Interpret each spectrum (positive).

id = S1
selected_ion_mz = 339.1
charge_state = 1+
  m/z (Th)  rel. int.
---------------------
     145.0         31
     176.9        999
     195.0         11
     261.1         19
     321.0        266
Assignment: Ion formula probably C16H19O8+. This spectrum alone may not be enough to confirm it. Observed at 38.2 min. Collision energy 35.

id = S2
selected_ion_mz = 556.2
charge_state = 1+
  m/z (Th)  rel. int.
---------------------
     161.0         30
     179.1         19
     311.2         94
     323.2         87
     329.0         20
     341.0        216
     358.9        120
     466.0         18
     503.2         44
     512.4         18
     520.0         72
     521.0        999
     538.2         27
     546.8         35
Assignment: Ion formula probably C26H38NO12+. This spectrum alone may not be enough to confirm it. Observed at 38.2 min. Collision energy 35.

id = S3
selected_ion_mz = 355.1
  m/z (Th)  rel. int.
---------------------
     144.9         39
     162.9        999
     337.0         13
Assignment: Ion formula probably C16H19O9+. This spectrum alone may not be enough to confirm it. Observed at 38.3 min. Collision energy 35.

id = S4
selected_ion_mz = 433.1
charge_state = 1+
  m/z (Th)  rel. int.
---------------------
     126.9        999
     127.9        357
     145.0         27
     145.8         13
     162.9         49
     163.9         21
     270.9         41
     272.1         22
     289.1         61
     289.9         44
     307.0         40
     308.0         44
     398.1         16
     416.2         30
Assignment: Ion formula probably C18H25O12+. This spectrum alone may not be enough to confirm it. Observed at 36.2 min. Collision energy 35.

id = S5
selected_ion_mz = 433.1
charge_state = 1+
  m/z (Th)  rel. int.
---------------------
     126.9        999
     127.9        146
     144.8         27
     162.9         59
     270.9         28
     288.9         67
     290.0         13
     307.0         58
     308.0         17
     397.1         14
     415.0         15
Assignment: Ion formula probably C18H25O12+. This spectrum alone may not be enough to confirm it. Observed at 36.3 min. Collision energy 35.

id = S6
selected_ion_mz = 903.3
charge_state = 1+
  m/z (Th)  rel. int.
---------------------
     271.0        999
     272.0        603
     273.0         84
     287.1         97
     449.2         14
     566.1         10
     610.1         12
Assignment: Ion formula probably C42H47O22+. This spectrum alone may not be enough to confirm it. Observed at 36.7 min. Collision energy 35.

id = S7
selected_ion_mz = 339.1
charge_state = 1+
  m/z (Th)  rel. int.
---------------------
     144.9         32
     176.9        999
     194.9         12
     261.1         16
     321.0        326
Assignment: Ion formula probably C16H19O8+. This spectrum alone may not be enough to confirm it. Observed at 37.9 min. Collision energy 35.

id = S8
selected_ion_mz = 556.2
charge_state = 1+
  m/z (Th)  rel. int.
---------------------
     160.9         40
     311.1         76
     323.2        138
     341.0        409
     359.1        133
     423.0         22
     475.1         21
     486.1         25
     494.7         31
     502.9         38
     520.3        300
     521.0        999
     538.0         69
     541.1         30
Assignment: Ion formula probably C26H38NO12+. This spectrum alone may not be enough to confirm it. Observed at 38.2 min. Collision energy 35.

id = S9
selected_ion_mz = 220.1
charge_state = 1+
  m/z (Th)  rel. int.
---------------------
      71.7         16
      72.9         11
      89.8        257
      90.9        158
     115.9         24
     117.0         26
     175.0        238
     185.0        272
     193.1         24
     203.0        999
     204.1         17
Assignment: Ion formula probably C9H18NO5+. This spectrum alone may not be enough to confirm it. Observed at 30.5 min. Collision energy 35.

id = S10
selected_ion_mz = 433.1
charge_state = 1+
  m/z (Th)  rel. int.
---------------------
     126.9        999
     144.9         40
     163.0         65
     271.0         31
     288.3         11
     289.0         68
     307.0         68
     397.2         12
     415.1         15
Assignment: Ion formula probably C18H25O12+. This spectrum alone may not be enough to confirm it. Observed at 36.2 min. Collision energy 35.

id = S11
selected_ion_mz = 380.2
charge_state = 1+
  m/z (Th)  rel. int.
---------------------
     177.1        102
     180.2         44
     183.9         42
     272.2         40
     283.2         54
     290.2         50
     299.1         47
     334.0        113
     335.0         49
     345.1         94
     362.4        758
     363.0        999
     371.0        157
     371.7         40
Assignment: Ion formula probably C16H30NO9+. This spectrum alone may not be enough to confirm it. Observed at 40.7 min. Collision energy 35.

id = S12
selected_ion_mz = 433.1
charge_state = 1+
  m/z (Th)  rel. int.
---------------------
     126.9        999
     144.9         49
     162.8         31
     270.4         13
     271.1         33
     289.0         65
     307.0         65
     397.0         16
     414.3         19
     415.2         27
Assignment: Ion formula probably C18H25O12+. This spectrum alone may not be enough to confirm it. Observed at 36.8 min. Collision energy 35.

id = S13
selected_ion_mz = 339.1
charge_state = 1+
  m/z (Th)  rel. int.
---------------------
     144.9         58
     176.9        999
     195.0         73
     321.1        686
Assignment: Ion formula probably C16H19O8+. This spectrum alone may not be enough to confirm it. Observed at 40.0 min. Collision energy 35.

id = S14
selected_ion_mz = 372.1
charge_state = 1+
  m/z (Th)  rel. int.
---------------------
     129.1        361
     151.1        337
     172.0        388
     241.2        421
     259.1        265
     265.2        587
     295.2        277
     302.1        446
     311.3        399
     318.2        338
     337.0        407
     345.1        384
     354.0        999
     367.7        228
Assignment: Ion formula probably C16H22NO9+. This spectrum alone may not be enough to confirm it. Observed at 37.2 min. Collision energy 35.

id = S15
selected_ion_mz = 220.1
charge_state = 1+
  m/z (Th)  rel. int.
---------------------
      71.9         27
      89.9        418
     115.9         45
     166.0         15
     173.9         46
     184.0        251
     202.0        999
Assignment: Ion formula probably C9H18NO5+. This spectrum alone may not be enough to confirm it. Observed at 30.3 min. Collision energy 35.

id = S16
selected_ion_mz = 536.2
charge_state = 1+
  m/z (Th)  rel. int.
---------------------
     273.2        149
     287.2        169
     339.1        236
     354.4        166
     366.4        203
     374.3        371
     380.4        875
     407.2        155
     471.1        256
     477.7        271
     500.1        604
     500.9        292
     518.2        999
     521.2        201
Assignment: Ion formula probably C22H34NO14+. This spectrum alone may not be enough to confirm it. Observed at 38.9 min. Collision energy 35.

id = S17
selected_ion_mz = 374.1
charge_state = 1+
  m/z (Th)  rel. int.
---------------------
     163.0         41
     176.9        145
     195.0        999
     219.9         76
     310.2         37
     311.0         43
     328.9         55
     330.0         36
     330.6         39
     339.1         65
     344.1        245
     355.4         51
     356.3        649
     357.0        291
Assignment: Ion formula probably C16H24NO9+. This spectrum alone may not be enough to confirm it. Observed at 39.0 min. Collision energy 35.

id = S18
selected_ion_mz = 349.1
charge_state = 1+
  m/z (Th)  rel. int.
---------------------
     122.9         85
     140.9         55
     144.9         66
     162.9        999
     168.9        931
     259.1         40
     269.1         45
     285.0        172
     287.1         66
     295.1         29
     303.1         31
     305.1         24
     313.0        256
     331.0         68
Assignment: Ion formula probably C10H14N4O8P+. This spectrum alone may not be enough to confirm it. Observed at 34.3 min. Collision energy 35.

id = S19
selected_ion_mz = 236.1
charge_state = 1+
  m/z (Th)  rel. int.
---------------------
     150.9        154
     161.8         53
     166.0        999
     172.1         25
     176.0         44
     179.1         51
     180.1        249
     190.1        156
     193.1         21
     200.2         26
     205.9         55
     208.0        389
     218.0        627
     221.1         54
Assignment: Ion formula probably C12H14NO4+. This spectrum alone may not be enough to confirm it. Observed at 39.3 min. Collision energy 35.

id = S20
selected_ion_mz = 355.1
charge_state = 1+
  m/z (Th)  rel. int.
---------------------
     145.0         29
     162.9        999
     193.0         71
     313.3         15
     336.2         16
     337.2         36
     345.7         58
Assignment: Ion formula probably C16H19O9+. This spectrum alone may not be enough to confirm it. Observed at 39.5 min. Collision energy 35.

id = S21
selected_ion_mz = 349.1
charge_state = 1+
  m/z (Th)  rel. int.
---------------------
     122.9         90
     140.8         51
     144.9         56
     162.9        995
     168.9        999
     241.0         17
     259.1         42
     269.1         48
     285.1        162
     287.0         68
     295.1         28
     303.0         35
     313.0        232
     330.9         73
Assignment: Ion formula probably C10H14N4O8P+. This spectrum alone may not be enough to confirm it. Observed at 34.3 min. Collision energy 35.

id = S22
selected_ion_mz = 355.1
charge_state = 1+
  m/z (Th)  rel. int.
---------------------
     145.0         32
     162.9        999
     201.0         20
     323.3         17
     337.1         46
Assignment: Ion formula probably C16H19O9+. This spectrum alone may not be enough to confirm it. Observed at 38.9 min. Collision energy 35.

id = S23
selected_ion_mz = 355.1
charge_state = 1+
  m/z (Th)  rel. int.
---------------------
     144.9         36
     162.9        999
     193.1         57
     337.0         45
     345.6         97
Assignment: Ion formula probably C16H19O9+. This spectrum alone may not be enough to confirm it. Observed at 39.4 min. Collision energy 35.

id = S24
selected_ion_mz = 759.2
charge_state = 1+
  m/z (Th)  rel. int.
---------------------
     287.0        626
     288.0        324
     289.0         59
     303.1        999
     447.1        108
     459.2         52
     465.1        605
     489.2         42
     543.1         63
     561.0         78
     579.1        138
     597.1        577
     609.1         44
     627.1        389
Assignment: Ion formula probably C32H39O21+. This spectrum alone may not be enough to confirm it. Confidence 0.72. Observed at 37.7 min. Collision energy 35.

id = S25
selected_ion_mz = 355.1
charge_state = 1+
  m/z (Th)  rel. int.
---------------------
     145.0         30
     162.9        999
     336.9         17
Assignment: Ion formula probably C16H19O9+. This spectrum alone may not be enough to confirm it. Observed at 38.8 min. Collision energy 35.

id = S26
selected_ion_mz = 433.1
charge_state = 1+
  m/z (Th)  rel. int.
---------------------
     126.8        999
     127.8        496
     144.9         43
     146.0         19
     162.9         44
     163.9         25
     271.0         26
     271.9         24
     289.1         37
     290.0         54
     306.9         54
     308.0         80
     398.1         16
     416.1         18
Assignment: Ion formula probably C18H25O12+. This spectrum alone may not be enough to confirm it. Observed at 36.3 min. Collision energy 35.

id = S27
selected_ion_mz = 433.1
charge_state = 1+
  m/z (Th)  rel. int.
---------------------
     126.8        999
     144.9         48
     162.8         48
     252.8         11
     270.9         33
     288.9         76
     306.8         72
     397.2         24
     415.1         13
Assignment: Ion formula probably C18H25O12+. This spectrum alone may not be enough to confirm it. Observed at 36.3 min. Collision energy 35.

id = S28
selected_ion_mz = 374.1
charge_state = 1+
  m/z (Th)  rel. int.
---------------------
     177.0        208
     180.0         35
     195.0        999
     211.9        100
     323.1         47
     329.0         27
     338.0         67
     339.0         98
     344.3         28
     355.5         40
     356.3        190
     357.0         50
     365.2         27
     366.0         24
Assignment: Ion formula probably C16H24NO9+. This spectrum alone may not be enough to confirm it. Observed at 39.5 min. Collision energy 35.

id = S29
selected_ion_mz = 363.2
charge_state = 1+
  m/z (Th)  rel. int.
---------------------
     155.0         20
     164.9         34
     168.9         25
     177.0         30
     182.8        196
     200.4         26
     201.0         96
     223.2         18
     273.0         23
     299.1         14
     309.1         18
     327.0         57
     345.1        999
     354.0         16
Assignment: Ion formula probably C16H27O9+. This spectrum alone may not be enough to confirm it. Observed at 40.5 min. Collision energy 35.

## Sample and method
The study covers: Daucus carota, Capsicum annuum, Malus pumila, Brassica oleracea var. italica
Mass spectrometer: LTQ-FT (Thermo Fisher Scientific)
Sample: isolate: KDRI2022_SE62_KP004; organism: Daucus carota; tissue: root
Project: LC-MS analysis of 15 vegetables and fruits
